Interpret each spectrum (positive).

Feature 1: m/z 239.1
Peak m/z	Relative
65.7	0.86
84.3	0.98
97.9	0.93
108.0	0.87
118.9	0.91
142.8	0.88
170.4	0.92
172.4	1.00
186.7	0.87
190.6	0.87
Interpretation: The ion is C10H23O6+. A better scan would help confirm this. The spectrum may be mixed. RT 874 s. Collision energy 30.

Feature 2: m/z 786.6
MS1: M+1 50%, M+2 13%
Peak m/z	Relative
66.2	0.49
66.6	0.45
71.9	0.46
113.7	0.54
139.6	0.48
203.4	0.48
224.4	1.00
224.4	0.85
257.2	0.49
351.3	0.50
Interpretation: The ion is C44H85NO8P+. A better scan would help confirm this. RT 876 s. Collision energy 30.

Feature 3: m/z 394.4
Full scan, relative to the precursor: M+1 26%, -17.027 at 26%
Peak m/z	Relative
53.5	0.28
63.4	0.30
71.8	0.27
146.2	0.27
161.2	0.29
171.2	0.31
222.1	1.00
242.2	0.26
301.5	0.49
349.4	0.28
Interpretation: The ion is C21H48NO5+. A better scan would help confirm this. RT 876 s. Collision energy 30.

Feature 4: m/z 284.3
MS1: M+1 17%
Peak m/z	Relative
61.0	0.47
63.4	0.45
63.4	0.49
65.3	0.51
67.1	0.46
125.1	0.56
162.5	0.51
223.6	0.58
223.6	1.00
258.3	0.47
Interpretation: Ion formula probably C18H38NO+. Possibly formed in the source. RT 879 s. Collision energy 30.

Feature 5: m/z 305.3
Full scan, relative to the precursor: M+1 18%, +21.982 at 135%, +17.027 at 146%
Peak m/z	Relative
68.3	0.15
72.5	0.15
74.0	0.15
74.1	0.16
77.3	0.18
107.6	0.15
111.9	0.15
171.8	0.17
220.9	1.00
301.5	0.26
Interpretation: Ion formula probably C17H37O4+. This ion alone may not settle the call. RT 887 s. Collision energy 30.

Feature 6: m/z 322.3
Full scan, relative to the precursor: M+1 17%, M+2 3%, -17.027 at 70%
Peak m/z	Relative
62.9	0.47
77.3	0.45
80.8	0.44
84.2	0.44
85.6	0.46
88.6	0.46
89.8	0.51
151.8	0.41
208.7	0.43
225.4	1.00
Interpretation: The ion is C17H40NO4+. A better scan would help confirm this. RT 890 s. Collision energy 30.

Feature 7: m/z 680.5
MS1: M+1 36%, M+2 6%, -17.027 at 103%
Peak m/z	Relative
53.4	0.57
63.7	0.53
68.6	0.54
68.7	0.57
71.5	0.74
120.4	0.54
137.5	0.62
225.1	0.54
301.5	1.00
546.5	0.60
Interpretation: Ion formula probably C42H67NO4P+. This ion alone may not settle the call. RT 895 s. Collision energy 30.

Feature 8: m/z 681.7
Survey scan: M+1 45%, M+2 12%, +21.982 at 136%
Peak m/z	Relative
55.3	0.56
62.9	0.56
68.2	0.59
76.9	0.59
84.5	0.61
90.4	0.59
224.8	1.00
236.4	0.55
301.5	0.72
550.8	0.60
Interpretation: The ion is C42H85N2O4+. A better scan would help confirm this. RT 900 s. Collision energy 30.

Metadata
Instrument: Thermo Q Exactive HF-X Orbitrap
Study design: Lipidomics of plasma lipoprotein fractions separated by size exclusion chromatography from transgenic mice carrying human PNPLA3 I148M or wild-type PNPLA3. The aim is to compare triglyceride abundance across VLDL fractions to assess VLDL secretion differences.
Run type: pooled QC
Method: reversed phase C30, polarity switching
Run details: material: Blood (plasma); sample source: Plasma VLDL Fraction; chromatography: Reversed phase; Thermo Accucore C30 (150 x 2.1 mm, 2.6 µm)
Data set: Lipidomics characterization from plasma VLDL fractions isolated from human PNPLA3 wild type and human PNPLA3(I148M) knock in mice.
